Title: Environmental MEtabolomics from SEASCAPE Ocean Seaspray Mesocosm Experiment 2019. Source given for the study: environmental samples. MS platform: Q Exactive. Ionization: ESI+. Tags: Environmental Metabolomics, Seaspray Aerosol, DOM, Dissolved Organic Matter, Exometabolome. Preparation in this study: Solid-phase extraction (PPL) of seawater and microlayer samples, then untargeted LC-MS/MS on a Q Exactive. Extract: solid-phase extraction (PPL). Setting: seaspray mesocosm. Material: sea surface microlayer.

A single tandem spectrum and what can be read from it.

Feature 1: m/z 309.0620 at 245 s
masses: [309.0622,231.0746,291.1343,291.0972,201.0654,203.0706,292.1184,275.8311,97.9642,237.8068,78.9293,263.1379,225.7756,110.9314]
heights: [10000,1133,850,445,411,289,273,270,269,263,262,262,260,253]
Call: Ion formula probably C9H20NaO6P2+. Another ion of the same compound would help confirm this.
